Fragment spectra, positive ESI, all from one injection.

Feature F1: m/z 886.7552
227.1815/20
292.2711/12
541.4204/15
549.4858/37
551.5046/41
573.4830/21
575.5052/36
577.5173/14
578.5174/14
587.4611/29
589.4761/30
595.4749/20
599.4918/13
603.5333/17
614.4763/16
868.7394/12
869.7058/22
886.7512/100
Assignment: Tentative composition C55H100NO7+. This spectrum alone may not be enough to confirm it. RT 443 s.

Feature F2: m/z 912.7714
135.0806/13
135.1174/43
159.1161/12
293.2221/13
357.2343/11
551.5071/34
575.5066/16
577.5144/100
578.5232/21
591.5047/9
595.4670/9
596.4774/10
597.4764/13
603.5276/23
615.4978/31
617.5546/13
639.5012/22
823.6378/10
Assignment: Tentative composition C57H102NO7+. Confidence 0.89. RT 446 s.
Assigned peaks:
- 135.0806 C9H11O+
- 135.1174 C10H15+
- 159.1161 C12H15+
- 551.5071 C38H65NO+•
- 596.4774 C39H64O4+•
- 597.4764 C38H63NO4+•
- 615.4978 C39H67O5+
- 639.5012 C41H67O5+

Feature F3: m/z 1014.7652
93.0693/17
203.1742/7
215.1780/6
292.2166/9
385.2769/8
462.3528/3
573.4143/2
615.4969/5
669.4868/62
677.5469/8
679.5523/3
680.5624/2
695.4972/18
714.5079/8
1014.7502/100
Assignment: Tentative composition C67H100NO6+. Confidence 0.66. RT 446 s.
Assigned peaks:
- 93.0693 C7H9+
- 215.1780 C16H23+
- 292.2166 C22H28+•
- 385.2769 C28H35N+•
- 615.4969 C39H67O5+
- 669.4868 C45H65O4+
- 677.5469 C45H73O4+
- 714.5079 C46H68NO5+
- 1014.7502 precursor

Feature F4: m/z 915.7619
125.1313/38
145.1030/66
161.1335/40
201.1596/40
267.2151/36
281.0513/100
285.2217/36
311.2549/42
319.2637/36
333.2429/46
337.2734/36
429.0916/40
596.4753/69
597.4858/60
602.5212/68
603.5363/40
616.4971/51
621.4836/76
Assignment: Low-mass fragments fit 125.1313 C9H17+. Formula: undetermined. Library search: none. RT 449 s.

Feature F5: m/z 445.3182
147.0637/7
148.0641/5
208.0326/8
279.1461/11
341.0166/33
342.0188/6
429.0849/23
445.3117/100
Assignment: Reads as siloxane background ion. Confidence 0.95. RT 452 s.

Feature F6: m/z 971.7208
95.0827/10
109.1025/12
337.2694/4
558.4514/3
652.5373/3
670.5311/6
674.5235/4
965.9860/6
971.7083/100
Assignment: Tentative composition C63H96NaO6+. This ion alone may not settle the call. Confidence 0.86. RT 452 s.
Assigned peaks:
- 337.2694 C19H38NaO3+
- 652.5373 C41H73NaO4+•
- 971.7083 precursor

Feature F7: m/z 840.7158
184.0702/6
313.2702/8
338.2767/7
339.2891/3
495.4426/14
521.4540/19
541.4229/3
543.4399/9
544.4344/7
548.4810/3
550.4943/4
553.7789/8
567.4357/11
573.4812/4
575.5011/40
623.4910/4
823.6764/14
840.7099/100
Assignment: Ion formula C53H94NO6+; adduct and structure open. Class: Glycerolipids. A better scan would help confirm this. Confidence 0.98. RT 456 s.
Assigned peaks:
- 339.2891 C21H39O3+
- 521.4540 C33H61O4+
- 541.4229 C35H57O4+
- 543.4399 C35H59O4+
- 544.4344 C34H58NO4+
- 548.4810 C38H62NO+
- 575.5011 C37H67O4+
- 823.6764 C53H91O6+ loss of NH3
- 840.7099 precursor

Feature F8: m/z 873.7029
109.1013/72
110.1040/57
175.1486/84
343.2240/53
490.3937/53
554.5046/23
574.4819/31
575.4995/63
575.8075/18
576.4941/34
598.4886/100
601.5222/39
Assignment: Tentative composition C55H94NaO6+. RT 461 s.
Assigned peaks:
- 109.1013 C8H13+
- 175.1486 C13H19+
- 343.2240 C20H32NaO3+
- 598.4886 C37H67NaO4+•
- 601.5222 C39H69O4+

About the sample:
Acquired on: 6560 Q-TOF LC/MS
Study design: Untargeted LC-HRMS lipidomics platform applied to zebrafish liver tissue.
Run type: pooled QC
Data set: Lipidomics of zebrafish liver tissues
Tags: lipidomics
